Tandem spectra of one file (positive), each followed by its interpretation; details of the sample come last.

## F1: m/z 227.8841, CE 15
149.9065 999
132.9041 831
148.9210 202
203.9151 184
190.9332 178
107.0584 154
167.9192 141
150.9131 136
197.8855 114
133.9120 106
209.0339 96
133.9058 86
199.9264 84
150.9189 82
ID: Reads as inorganic or metal-containing ion. A better scan would help confirm this. The spectrum may be mixed. Eluted at 0.3 min.

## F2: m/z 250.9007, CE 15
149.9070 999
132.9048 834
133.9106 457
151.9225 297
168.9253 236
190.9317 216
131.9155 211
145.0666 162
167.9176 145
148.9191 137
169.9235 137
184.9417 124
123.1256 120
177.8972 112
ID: Reads as inorganic or metal-containing ion. A better scan would help confirm this. Eluted at 0.4 min.

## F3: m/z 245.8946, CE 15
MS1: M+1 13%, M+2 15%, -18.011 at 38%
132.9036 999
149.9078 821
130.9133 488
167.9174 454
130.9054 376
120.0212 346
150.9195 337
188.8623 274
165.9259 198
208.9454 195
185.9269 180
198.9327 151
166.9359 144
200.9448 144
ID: Reads as inorganic or metal-containing ion. A better scan would help confirm this. Eluted at 0.1 min.

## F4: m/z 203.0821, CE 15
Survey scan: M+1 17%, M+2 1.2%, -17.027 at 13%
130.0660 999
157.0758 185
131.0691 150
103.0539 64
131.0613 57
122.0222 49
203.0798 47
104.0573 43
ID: Ion C11H11N2O2+, likely [M+H]+ of C11H10N2O2; structure open. Eluted at 1.5 min.
Chance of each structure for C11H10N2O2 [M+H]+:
Imino-tryptophan, N=C(Cc1c[nH]c2ccccc12)C(=O)O (0.09)
2-(1H-1,4-benzodiazepin-3-yl)acetic acid, O=C(O)CC1=CNc2ccccc2C=N1 (0.03)
none of these (0.88)

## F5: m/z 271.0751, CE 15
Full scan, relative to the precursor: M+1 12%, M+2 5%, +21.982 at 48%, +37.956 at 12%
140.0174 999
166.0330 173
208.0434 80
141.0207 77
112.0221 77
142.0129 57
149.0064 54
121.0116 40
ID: Fragment formulas: 208.0434 C10H10NO2S+, 166.0330 C8H8NOS+, 140.0174 C6H6NOS+, 112.0221 C5H6NS+. Tentatively 3-(Cystein-S-yl)paracetamol, CC(=O)Nc1ccc(O)c(SCC(N)C(=O)O)c1 (C11H14N2O4S, [M+H]+). Likely class: Carboxylic acids and derivatives. Eluted at 0.9 min.
Chance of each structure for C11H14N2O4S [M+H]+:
3-(Cystein-S-yl)paracetamol, CC(=O)Nc1ccc(O)c(SCC(N)C(=O)O)c1 (0.51)
none of these (0.49)

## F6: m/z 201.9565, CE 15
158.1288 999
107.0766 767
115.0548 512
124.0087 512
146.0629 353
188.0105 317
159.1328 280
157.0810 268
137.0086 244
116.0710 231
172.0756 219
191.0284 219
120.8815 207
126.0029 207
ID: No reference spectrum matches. No formula scored well. The spectrum may be mixed. Eluted at 1.1 min.

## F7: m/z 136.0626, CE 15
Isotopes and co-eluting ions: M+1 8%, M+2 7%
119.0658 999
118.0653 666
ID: Best ion formula, uncertain: C5H6N5+. A better scan would help confirm this. Much of the strong signal is not assigned to this ion. Eluted at 1.6 min.

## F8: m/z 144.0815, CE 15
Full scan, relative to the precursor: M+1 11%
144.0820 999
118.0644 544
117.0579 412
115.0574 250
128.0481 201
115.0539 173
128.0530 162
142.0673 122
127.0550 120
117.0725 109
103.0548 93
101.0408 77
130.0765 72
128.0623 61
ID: Composition C10H10N+; not identified further. A better scan would help confirm this. Eluted at 2.2 min.

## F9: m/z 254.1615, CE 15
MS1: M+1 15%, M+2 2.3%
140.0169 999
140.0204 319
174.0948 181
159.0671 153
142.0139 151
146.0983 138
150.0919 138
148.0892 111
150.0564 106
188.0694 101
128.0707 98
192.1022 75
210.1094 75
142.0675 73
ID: Composition C11H20N5O2+; not identified further. A better scan would help confirm this. Much of the strong signal is not assigned to this ion. Eluted at 1.8 min.

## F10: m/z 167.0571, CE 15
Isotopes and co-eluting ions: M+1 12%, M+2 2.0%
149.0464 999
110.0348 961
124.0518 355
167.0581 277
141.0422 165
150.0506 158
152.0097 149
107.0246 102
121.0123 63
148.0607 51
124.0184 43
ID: Main product ions: 149.0464 C6H5N4O+, 141.0422 C4H5N4O2+, 124.0518 C5H6N3O+, 110.0348 C4H4N3O+. Tentatively 1-Methylxanthine, Cn1c(=O)[nH]c2nc[nH]c2c1=O (C6H6N4O2, [M+H]+). Eluted at 0.9 min.
Chance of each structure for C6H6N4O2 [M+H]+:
1-Methylxanthine, Cn1c(=O)[nH]c2nc[nH]c2c1=O (0.61)
3-imino-5-methylpyrrolo[3,4-c]pyrazole-4,6-diol, Cn1c(O)c2c(c1O)C(=N)N=N2 (0.05)
none of these (0.34)

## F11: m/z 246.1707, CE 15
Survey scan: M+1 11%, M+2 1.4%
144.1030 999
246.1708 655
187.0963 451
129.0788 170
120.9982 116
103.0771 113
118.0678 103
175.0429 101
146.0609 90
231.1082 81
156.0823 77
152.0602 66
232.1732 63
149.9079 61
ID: Main product ions: 187.0963 C9H15O4+, 144.1030 C7H14NO2+. Best ion formula, uncertain: C12H24NO4+. Eluted at 2.2 min.

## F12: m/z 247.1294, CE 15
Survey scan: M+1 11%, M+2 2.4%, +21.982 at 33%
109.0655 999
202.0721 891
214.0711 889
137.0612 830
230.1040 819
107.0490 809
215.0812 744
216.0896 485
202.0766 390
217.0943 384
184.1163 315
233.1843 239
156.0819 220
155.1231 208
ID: Best ion formula, uncertain: C10H19N2O5+. A better scan would help confirm this. Eluted at 1.9 min.

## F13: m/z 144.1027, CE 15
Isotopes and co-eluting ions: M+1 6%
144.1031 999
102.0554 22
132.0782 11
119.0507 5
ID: Composition C7H14NO2+; not identified further. A better scan would help confirm this. Eluted at 1.0 min.

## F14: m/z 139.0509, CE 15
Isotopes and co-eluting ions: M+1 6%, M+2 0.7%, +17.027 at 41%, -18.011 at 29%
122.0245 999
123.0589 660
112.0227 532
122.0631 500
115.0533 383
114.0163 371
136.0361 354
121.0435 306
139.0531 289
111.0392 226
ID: Tentatively 6-aminonicotinic acid, Nc1ccc(C(=O)O)cn1 (C6H6N2O2, [M+H]+). Eluted at 0.8 min.

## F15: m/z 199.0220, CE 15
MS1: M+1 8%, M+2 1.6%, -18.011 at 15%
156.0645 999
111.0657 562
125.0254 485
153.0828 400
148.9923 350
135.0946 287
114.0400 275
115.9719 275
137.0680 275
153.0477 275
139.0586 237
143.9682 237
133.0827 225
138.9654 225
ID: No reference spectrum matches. No formula scored well. Eluted at 1.2 min.

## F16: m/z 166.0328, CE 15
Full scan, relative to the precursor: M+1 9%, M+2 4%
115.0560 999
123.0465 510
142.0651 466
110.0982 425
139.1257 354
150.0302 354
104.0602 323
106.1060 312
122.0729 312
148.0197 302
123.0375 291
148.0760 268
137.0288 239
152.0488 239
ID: Best ion formula, uncertain: C8H8NOS+. May be an in-source fragment. Much of the strong signal is not assigned to this ion. Eluted at 2.1 min.

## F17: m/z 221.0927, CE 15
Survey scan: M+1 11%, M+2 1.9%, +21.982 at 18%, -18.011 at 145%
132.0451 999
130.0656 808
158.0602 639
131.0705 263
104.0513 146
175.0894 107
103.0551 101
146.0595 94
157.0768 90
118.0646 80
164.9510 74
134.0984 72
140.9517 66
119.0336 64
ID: Fragments: 158.0602 C10H8NO+, 157.0768 C10H9N2+, 146.0595 C9H8NO+, 132.0451 C8H6NO+, 130.0656 C9H8N+, 103.0551 C8H7+. Tentatively Oxindolylalanine, NC(CC1C(=O)Nc2ccccc21)C(=O)O (C11H12N2O3, [M+H]+). Eluted at 1.6 min.
Chance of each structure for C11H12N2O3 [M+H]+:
Oxindolylalanine, NC(CC1C(=O)Nc2ccccc21)C(=O)O (0.52)
2-amino-3-(3-hydroxyindol-3-yl)propanoic acid, NC(CC1(O)C=Nc2ccccc21)C(=O)O (0.03)
NC1CC2(O)C(O)c3ccccc3N2C1=O (in silico) (0.03)
none of these (0.42)

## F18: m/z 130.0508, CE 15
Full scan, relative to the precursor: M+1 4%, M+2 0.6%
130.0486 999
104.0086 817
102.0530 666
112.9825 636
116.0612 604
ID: Composition C5H8NO3+; not identified further. May be an in-source fragment. Eluted at 2.3 min.

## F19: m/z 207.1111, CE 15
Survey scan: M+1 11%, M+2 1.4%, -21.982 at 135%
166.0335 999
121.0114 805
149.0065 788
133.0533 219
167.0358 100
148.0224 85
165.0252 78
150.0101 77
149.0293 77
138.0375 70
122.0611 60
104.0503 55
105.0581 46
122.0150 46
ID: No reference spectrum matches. No formula scored well. Eluted at 2.0 min.

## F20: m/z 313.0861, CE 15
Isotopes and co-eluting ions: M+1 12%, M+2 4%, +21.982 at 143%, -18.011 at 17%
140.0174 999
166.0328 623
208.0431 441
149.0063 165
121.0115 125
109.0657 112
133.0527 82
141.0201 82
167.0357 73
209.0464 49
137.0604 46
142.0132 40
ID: Assigned ions: 208.0431 C10H10NO2S+, 166.0328 C8H8NOS+, 140.0174 C6H6NOS+. [M+H]+ of C13H16N2O5S, probably Acetaminophen mercapturate, CC(=O)Nc1ccc(O)c(SCC(NC(C)=O)C(=O)O)c1. Likely class: Carboxylic acids and derivatives. Eluted at 2.0 min.
Chance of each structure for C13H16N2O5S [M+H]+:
Acetaminophen mercapturate, CC(=O)Nc1ccc(O)c(SCC(NC(C)=O)C(=O)O)c1 (0.78)
none of these (0.22)

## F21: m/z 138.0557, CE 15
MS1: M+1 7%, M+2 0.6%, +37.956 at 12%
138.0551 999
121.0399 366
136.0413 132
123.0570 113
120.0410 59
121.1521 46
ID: Composition C7H8NO2+; not identified further. A better scan would help confirm this. Eluted at 0.8 min.

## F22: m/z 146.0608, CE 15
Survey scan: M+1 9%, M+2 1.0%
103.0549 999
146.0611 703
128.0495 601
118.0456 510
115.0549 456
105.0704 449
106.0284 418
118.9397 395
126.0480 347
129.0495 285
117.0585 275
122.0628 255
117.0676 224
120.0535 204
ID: Fragments: 128.0495 C9H6N+, 103.0549 C8H7+. Best ion formula, uncertain: C9H8NO+. Eluted at 2.2 min.

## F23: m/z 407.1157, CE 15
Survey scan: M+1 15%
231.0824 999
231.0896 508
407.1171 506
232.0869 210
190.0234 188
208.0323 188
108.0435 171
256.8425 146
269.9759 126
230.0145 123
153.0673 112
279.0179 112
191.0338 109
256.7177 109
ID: Best ion formula, uncertain: C14H24NaO12+. A better scan would help confirm this. Eluted at 1.5 min.

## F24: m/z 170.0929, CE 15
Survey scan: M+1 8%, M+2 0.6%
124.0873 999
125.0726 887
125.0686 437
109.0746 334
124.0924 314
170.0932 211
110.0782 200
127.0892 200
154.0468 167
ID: Composition C7H12N3O2+; not identified further. A better scan would help confirm this. Much of the strong signal is not assigned to this ion. Eluted at 0.7 min.

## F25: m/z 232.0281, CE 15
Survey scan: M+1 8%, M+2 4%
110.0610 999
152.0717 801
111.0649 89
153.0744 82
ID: Peaks explained: 152.0717 C8H10NO2+, 110.0610 C6H8NO+. [M+H]+ of C8H9NO5S, probably Paracetamol sulfate, CC(=O)Nc1ccc(OS(=O)(=O)O)cc1. Eluted at 1.9 min.
Chance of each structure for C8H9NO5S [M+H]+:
Paracetamol sulfate, CC(=O)Nc1ccc(OS(=O)(=O)O)cc1 (0.76)
none of these (0.24)

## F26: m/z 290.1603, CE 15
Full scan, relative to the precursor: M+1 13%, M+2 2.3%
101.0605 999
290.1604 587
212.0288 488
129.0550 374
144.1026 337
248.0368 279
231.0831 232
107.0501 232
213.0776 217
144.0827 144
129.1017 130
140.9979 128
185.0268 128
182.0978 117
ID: Fragments: 144.1026 C7H14NO2+, 129.0550 C6H9O3+, 107.0501 C7H7O+, 101.0605 C5H9O2+. Best ion formula, uncertain: C13H24NO6+. Eluted at 1.7 min.

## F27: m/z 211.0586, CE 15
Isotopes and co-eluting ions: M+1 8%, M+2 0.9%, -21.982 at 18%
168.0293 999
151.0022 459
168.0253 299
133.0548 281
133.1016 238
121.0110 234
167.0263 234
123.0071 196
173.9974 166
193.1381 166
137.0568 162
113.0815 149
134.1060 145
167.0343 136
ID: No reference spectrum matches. No formula scored well. Mass differences fit H3PO4 to 113.0815. Eluted at 2.0 min.

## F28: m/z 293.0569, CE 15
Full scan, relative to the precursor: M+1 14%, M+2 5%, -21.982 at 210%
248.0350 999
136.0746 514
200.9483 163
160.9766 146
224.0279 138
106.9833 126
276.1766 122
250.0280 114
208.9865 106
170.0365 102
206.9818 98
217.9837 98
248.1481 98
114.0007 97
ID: Tentatively 3-(Cystein-S-yl)paracetamol, CC(=O)Nc1ccc(O)c(SCC(N)C(=O)O)c1 (C11H14N2O4S, [M+Na]+). Another ion of the same compound would help confirm this. Eluted at 1.0 min.

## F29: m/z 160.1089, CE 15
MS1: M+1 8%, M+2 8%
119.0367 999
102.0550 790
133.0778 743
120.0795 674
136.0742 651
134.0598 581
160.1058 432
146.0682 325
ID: Best ion formula, uncertain: C6H14N3O2+. A better scan would help confirm this. Much of the strong signal is not assigned to this ion. Eluted at 1.1 min.

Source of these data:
MS platform: Waters SYNAPT G2-S
